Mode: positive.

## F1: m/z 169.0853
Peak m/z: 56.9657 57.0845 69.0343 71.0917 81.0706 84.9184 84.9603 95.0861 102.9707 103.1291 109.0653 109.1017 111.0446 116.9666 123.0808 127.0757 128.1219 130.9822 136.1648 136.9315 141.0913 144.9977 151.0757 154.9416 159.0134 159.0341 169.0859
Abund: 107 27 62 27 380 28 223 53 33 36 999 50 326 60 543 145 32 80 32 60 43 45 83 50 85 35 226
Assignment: Likely formula C9H12O3 ([M+H]+, ion C9H13O3+). Estimated probability 0.90.
Ranked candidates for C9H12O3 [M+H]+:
  18% 3-methyl-2-(3-oxobutyl)-2H-furan-5-one, CC(=O)CCC1OC(=O)C=C1C
  14% 3,5-dimethyl-5-(2-oxopropyl)furan-2-one, CC(=O)CC1(C)C=C(C)C(=O)O1
  7% CC(=O)CCC1=C(C)COC1=O (in silico)
  3% CC(=O)CC1OC(=O)C(C)=C1C (in silico)
  58% none of these
Fragment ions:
  169.0859 C9H13O3+ (precursor)
  151.0757 C9H11O2+ (H2O lost)
  141.0913 C8H13O2+ (CO lost)
  127.0757 C7H11O2+ (C2H2O lost)
  123.0808 C8H11O+ (CH2O2 lost)
  111.0446 C6H7O2+ (C3H6O lost)
  109.0653 C7H9O+ (C2H4O2 lost)
  95.0861 C7H11+ (C2H2O3 lost)
  81.0706 C6H9+ (C3H4O3 lost)
  69.0343 C4H5O+ (C5H8O2 lost)

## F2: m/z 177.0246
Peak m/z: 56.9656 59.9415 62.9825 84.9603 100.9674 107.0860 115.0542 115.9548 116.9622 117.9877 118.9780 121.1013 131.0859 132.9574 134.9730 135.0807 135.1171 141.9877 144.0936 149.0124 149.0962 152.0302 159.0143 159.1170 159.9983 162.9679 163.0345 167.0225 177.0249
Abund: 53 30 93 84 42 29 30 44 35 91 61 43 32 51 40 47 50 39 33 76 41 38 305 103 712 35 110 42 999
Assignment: Mass differences fit NH3 to 159.9983, H2O to 159.0143. Tentative formulas, best first: C4H6FN4OS+ (33% of fragment height). The first would be C4H5FN4OS as [M+H]+. Assuming C4H6FN4OS+: assigned ions: 159.9983 C4H3FN3OS+, 159.0143 C4H4FN4S+, 141.9877 C4HFN3S+. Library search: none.

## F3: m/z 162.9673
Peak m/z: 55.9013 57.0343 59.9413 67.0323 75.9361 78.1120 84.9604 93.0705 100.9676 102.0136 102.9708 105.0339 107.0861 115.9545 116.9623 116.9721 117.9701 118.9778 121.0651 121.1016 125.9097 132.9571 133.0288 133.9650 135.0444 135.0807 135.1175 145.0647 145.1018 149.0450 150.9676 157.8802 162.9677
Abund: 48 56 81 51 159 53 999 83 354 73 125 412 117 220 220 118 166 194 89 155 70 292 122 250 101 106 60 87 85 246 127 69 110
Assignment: Reads as inorganic or metal-containing ion. Estimated probability 0.80.

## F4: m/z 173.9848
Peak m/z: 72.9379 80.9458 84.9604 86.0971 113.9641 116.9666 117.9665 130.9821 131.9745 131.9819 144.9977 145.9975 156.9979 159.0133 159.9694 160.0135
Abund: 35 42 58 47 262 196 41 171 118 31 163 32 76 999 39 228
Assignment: Reads as inorganic or metal-containing ion. Estimated probability 0.80.

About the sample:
Acquired on: Q Exactive
Study design: Chemical standards were run on a Q Exactive to build reference MS/MS spectra for a GNPS library using the MSMS-Chooser workflow. Each run is a well of a plate holding one standard; there is no experimental comparison.
Preparation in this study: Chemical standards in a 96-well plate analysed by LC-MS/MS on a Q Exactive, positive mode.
Run type: standard
Material: chemical standard
Method: positive mode, Q Exactive
Dataset: MSMS-Chooser - GNPS00004
